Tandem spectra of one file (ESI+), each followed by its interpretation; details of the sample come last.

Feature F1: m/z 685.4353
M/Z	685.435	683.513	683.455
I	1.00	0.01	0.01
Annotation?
Best ion formula, uncertain: C42H63NaO4P+. Another ion of the same compound would help confirm this. RT 461 s.

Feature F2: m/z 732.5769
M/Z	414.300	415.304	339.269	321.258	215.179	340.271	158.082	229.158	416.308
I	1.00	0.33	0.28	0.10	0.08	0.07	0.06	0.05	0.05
ann	C26H40NO3+	-	C24H35O+	C24H33+	-	-	C7H12NO3+	-	-
Identity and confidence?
Likely formula C44H77NO7 ([M+H]+, ion C44H78NO7+). RT 480 s.
Chance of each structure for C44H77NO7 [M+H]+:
CCCCCCC(O)CCCCCCCCCCC(=O)OC1CCC2(C)C(CCC3C2CC(O)C2(C)C(C(C)CCC(=O)NCC(=O)O)CCC32)C1 (in silico), p=0.16
not listed, p=0.84

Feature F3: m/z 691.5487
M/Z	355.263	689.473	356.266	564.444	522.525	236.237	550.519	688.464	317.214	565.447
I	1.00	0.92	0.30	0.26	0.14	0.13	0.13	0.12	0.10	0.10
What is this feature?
Best ion formula, uncertain: C42H75O7+. A better scan would help confirm this. RT 472 s.

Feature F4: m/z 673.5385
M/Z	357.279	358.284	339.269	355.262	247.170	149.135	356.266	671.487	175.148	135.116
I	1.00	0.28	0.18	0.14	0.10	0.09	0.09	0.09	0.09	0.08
ann	C24H37O2+	-	C24H35O+	-	C16H23O2+	-	-	-	C13H19+	C10H15+
Best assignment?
Best ion formula, uncertain: C42H73O6+. RT 494 s.
Chance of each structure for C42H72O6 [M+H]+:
CCCCCCC(O)CC=CCCCCCCCC(=O)OC1CCC2(C)C(CCC3C2CC(O)C2(C)C(C(C)CCC(=O)O)CCC32)C1 (in silico), p=0.07
CCCCCCC(O)CC=CCCCCCCCC(=O)OC1CCC2(C)C(C1)CC(O)C1C2CCC2(C)C(C(C)CCC(=O)O)CCC12 (in silico), p=0.04
not listed, p=0.89

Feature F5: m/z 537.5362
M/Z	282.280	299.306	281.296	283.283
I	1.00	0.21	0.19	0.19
ann	C18H36NO+	C18H39N2O+	C18H37N2+	-
Best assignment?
[M+H]+ of C34H68N2O2; a weak lead is N-[2-(hexadecanoylamino)ethyl]hexadecanamide, CCCCCCCCCCCCCCCC(=O)NCCNC(=O)CCCCCCCCCCCCCCC or something close to it. Likely class: Fatty Acyls. RT 482 s.
Chance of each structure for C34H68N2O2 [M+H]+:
N-[2-(hexadecanoylamino)ethyl]hexadecanamide, CCCCCCCCCCCCCCCC(=O)NCCNC(=O)CCCCCCCCCCCCCCC, p=0.68
not listed, p=0.32

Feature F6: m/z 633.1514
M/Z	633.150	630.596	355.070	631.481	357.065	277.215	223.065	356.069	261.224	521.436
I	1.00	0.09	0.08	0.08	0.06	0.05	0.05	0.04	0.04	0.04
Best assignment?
Likely siloxane background ion. A better scan would help confirm this. RT 464 s.

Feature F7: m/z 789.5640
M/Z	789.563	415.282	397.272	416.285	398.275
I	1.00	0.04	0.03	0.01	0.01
ann	C48H78NaO7+ (precursor)	C24H40NaO4+	C24H38NaO3+	-	-
What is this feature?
[M+Na]+ of C48H78O7; probably CC(CCC(=O)O)C1CCC2C3C(O)CC4CC(OC(=O)CCC(C)C5CCC6C7CCC8CC(O)CCC8(C)C7CC(O)C56C)CCC4(C)C3CCC12C or a near isomer. Likely class: Steroids and steroid derivatives. RT 460 s.
Chance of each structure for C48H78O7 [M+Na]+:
CC(CCC(=O)O)C1CCC2C3C(O)CC4CC(OC(=O)CCC(C)C5CCC6C7CCC8CC(O)CCC8(C)C7CC(O)C56C)CCC4(C)C3CCC12C, p=0.18
CC(CCC(=O)OC1CCC2(C)C(CCC3C2CC(O)C2(C)C(C(C)CCC(=O)O)CCC32)C1)C1CCC2C3CCC4CC(O)CCC4(C)C3CC(O)C12C, p=0.10
CC(CCC(=O)OC1CCC2(C)C(C1)CC(O)C1C2CCC2(C)C(C(C)CCC(=O)O)CCC12)C1CCC2C3C(O)CC4CC(O)CCC4(C)C3CCC12C, p=0.07
CC(CCC(=O)OC1CC2CC(O)CCC2(C)C2CCC3(C)C(C(C)CCC(=O)O)CCC3C12)C1CCC2C3C(O)CC4CC(O)CCC4(C)C3CCC12C, p=0.04
CC(CCC(=O)OC1CCC2(C)C(CCC3C2CC(O)C2(C)C(C(C)CCC(=O)O)CCC32)C1)C1CCC2C3C(O)CC4CC(O)CCC4(C)C3CCC12C, p=0.03
not listed, p=0.58

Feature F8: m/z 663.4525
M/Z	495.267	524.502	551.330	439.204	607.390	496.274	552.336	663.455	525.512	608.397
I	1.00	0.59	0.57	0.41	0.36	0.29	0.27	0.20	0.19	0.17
ann	C30H40O4P+	-	C34H48O4P+	C26H32O4P+	-	C30H41O4P+•	-	C42H64O4P+ (precursor)	-	-
Annotation?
Likely Tris(2,4-di-tert-butylphenyl)phosphate, CC(C)(C)c1ccc(OP(=O)(Oc2ccc(C(C)(C)C)cc2C(C)(C)C)Oc2ccc(C(C)(C)C)cc2C(C)(C)C)c(C(C)(C)C)c1 (C42H63O4P, [M+H]+). Likely class: Organic phosphoric acids and derivatives. RT 454 s.
Chance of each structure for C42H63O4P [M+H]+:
Tris(2,4-di-tert-butylphenyl)phosphate, CC(C)(C)c1ccc(OP(=O)(Oc2ccc(C(C)(C)C)cc2C(C)(C)C)Oc2ccc(C(C)(C)C)cc2C(C)(C)C)c(C(C)(C)C)c1, p=0.80
not listed, p=0.20

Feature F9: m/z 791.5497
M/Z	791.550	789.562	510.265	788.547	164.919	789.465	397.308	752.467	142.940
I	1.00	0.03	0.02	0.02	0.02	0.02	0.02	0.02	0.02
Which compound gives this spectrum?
Ion formula C40H80NaO13+; adduct and structure open. Another ion of the same compound would help confirm this. RT 453 s.

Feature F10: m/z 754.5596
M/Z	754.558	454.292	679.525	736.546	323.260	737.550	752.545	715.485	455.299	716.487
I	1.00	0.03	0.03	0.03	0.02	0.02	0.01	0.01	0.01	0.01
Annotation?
Best ion formula, uncertain: C44H77NNaO7+. Another ion of the same compound would help confirm this. RT 481 s.

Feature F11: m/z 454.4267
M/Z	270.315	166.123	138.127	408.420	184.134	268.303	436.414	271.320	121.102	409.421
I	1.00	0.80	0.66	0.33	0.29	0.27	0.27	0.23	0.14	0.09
ann	C18H40N+	C10H16NO+	C9H16N+	C27H54NO+ loss of CH2O2	C10H18NO2+	-	-	-	C9H13+	-
Which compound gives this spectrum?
[M+H]+ of C28H55NO3; a weak lead is 10-(octadecylamino)-10-oxodecanoic acid, CCCCCCCCCCCCCCCCCCNC(=O)CCCCCCCCC(=O)O or something close to it. Likely class: Fatty Acyls. RT 477 s.
Chance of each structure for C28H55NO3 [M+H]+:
10-(octadecylamino)-10-oxodecanoic acid, CCCCCCCCCCCCCCCCCCNC(=O)CCCCCCCCC(=O)O, p=0.68
not listed, p=0.32

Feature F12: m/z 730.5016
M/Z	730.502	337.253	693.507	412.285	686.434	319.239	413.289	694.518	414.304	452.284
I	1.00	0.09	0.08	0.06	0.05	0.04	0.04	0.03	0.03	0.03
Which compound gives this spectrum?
Best ion formula, uncertain: C39H73NO9P+. A better scan would help confirm this. RT 493 s.

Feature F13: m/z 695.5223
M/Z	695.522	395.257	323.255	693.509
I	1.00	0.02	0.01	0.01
ann	C42H72NaO6+ (precursor)	C24H36NaO3+	C18H36NaO3+	-
Which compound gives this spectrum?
Best ion formula, uncertain: C42H72NaO6+. RT 499 s.

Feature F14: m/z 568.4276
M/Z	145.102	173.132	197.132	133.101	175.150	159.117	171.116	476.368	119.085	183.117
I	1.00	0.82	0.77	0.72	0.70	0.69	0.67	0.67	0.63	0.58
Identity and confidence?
By mass alone: 173.132 C13H17+, 159.117 C12H15+, 145.102 C11H13+, 133.101 C10H13+. RT 473 s.

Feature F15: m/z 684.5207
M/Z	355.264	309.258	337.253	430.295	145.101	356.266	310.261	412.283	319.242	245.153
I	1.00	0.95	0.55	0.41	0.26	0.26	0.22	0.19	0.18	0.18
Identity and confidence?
By mass alone: 145.101 C11H13+. RT 511 s.

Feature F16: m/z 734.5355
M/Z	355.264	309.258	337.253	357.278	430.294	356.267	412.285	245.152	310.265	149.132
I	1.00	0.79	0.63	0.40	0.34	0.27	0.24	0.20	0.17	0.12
ann	C24H35O2+	C23H33+	C24H33O+	C22H38NaO2+	C24H41NNaO4+	-	C26H38NO3+	C14H22NaO2+	C23H34+•	C11H17+
What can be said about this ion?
Best ion formula, uncertain: C44H73NNaO6+. A better scan would help confirm this. RT 503 s.
Chance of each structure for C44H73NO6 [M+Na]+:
CCCCCC=CCC=CCCCCCCCC(=O)OC1CCC2(C)C(CCC3C2CC(O)C2(C)C(C(C)CCC(=O)NCC(=O)O)CCC32)C1, p=0.24
CCCCCC=CCC=CCCCCCCCC(=O)OC1CCC2(C)C(C1)CC(O)C1C2CCC2(C)C(C(C)CCC(=O)NCC(=O)O)CCC12 (in silico), p=0.04
not listed, p=0.72

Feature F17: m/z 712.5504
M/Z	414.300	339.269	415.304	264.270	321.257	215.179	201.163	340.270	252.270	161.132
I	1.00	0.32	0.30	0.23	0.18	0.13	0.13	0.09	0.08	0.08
ann	C26H40NO3+	C24H35O+	-	-	C24H33+	C16H23+	-	-	C17H34N+	C12H17+
What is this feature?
Likely formula C44H73NO6 ([M+H]+, ion C44H74NO6+). RT 513 s.
Chance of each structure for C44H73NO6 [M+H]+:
CCCCCC=CCC=CCCCCCCCC(=O)OC1CCC2(C)C(CCC3C2CC(O)C2(C)C(C(C)CCC(=O)NCC(=O)O)CCC32)C1, p=0.47
CCCCCC=CCC=CCCCCCCCC(=O)OC1CCC2(C)C(C1)CC(O)C1C2CCC2(C)C(C(C)CCC(=O)NCC(=O)O)CCC12 (in silico), p=0.05
not listed, p=0.48

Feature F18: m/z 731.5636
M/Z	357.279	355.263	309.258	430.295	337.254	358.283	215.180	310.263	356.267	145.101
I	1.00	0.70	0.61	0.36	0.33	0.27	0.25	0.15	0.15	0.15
ann	C24H37O2+	C24H35O2+	C23H33+	-	C24H33O+	-	C16H23+	-	-	C11H13+
Which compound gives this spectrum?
Best ion formula, uncertain: C48H75O5+. A better scan would help confirm this. RT 465 s.
Chance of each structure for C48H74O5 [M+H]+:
CCC=CCC=CCC=CCC=CCC=CCC=CCCCCC(=O)OC1CCC2(C)C(CCC3C2CC(O)C2(C)C(C(C)CCC(=O)O)CCC32)C1, p=0.28
CC1(C)C2CCC1(C)C1OC(C3C(OC4OC5C(C4C4CC6C7CCC(C)(C6O4)C7(C)C)C4CCC5(C)C4(C)C)OC4C3C3CCC4(C)C3(C)C)CC21, p=0.05
not listed, p=0.67

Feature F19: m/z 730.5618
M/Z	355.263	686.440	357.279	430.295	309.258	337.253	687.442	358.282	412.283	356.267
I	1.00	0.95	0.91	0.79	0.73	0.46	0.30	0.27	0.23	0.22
ann	C24H35O2+	-	C24H37O2+	C26H40NO4+	C23H33+	C24H33O+	-	-	C23H40O6+•	-
What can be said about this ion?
Likely formula C44H75NO7 ([M+H]+, ion C44H76NO7+). RT 463 s.
Chance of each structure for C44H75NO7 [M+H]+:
CCCCCCC(O)CCCCCCCCCCC(=O)OC1CCC2(C)C(CCC3C2CC(=O)C2(C)C(C(C)CCC(=O)NCC(=O)O)CCC32)C1 (in silico), p=0.22
not listed, p=0.78

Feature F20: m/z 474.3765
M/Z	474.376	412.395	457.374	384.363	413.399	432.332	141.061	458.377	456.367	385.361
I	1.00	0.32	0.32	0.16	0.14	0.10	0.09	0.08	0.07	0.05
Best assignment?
Losses from the precursor: H2O to 456.367. Candidate ion formulas, none certain: C30H52NOS+ 0.14. RT 499 s.

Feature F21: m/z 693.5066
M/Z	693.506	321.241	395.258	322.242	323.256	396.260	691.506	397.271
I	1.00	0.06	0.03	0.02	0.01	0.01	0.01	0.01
ann	C42H70NaO6+ (precursor)	C18H34NaO3+	-	-	C18H36NaO3+	-	-	-
Which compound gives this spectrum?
Best ion formula, uncertain: C42H70NaO6+. RT 504 s.

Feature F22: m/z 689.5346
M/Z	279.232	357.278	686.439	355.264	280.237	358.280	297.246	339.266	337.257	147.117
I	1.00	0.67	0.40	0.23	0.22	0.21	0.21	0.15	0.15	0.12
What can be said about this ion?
By mass alone: 147.117 C11H15+. RT 445 s.

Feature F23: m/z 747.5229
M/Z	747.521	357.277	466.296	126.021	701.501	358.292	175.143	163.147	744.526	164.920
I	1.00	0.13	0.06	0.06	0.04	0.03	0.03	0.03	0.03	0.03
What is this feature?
Best ion formula, uncertain: C38H76NaO12+. A better scan would help confirm this. RT 455 s.

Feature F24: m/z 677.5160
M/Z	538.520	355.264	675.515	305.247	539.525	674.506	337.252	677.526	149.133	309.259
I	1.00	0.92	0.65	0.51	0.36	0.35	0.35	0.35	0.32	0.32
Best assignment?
By mass alone: 149.133 C11H17+. RT 472 s.

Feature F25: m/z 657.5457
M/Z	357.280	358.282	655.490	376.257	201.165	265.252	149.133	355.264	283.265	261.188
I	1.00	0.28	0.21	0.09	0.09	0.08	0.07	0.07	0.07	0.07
ann	C24H37O2+	-	-	-	C15H21+	C18H33O+	C11H17+	C24H35O2+	C18H35O2+	-
What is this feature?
Likely formula C42H72O5 ([M+H]+, ion C42H73O5+). Likely class: Steroids and steroid derivatives. RT 505 s.
Chance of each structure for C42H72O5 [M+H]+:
CCCCCCCCC=CCCCCCCCC(=O)OC1CCC2(C)C(CCC3C2CC(O)C2(C)C(C(C)CCC(=O)O)CCC32)C1, p=0.30
CCCCCCCCC=CCCCCCCCC(=O)OC1CCC2(C)C(C1)CC(O)C1C2CCC2(C)C(C(C)CCC(=O)O)CCC12 (in silico), p=0.07
not listed, p=0.63

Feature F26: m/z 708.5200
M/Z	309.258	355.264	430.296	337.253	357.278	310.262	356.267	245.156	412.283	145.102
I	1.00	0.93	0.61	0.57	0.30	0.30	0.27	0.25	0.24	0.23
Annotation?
By mass alone: 145.102 C11H13+. RT 493 s.

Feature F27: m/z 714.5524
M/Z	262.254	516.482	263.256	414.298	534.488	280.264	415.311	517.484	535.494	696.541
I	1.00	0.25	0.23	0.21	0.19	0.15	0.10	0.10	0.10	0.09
ann	C18H32N+	-	-	-	C34H64NO3+	C18H34NO+	-	-	-	C40H74NO8+ loss of H2O
Which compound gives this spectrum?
A weak lead: HexCer 34:2;O3, C40H75NO9, [M+H]+. RT 490 s.

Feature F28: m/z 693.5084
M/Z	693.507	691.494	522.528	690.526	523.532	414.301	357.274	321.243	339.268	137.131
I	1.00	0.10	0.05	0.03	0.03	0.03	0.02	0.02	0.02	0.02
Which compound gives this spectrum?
Ion formula C42H70NaO6+; adduct and structure open. Another ion of the same compound would help confirm this. RT 480 s.

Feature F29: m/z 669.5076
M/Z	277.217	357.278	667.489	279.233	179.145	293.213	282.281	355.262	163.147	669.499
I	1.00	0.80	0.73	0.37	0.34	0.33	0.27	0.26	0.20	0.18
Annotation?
No confident match or formula. RT 489 s.

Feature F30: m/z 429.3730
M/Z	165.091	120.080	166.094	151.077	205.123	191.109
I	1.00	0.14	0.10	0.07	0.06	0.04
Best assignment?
Candidate ion formulas, none certain: C29H49O2+ 0.57. If C29H49O2+: main product ions: 205.123 C13H17O2+, 165.091 C10H13O2+. RT 454 s.

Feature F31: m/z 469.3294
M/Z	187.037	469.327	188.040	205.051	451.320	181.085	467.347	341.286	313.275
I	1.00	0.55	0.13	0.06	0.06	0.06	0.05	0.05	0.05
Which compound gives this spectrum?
No annotation. RT 464 s.

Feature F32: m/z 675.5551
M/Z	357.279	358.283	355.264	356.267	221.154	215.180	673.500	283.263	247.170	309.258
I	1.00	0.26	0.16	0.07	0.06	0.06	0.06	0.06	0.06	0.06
ann	C24H37O2+	-	C24H35O2+	-	C14H21O2+	C16H23+	-	C18H35O2+	C16H23O2+	C23H33+
Annotation?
Likely formula C42H74O6 ([M+H]+, ion C42H75O6+). Likely class: Steroids and steroid derivatives. RT 506 s.
Chance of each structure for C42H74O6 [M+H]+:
CCCCCCC(O)CCCCCCCCCCC(=O)OC1CCC2(C)C(CCC3C2CC(O)C2(C)C(C(C)CCC(=O)O)CCC32)C1 (in silico), p=0.08
CCCCCCC(O)CCCCCCCCCCC(=O)OC1CCC2(C)C(C1)CC(O)C1C2CCC2(C)C(C(C)CCC(=O)O)CCC12 (in silico), p=0.06
not listed, p=0.86

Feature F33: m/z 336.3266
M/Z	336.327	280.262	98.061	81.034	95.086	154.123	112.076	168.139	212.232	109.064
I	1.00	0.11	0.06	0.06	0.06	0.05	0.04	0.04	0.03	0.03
ann	C22H42NO+ (precursor)	-	C5H8NO+	C5H5O+	C7H11+	C9H16NO+	C6H10NO+	C10H18NO+	-	-
What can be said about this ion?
Ion formula C22H42NO+; adduct and structure open. RT 462 s.

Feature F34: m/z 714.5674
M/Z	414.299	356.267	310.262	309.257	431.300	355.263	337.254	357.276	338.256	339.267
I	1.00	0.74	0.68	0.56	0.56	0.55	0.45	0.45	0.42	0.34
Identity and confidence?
Best ion formula, uncertain: C44H76NO6+. RT 515 s.
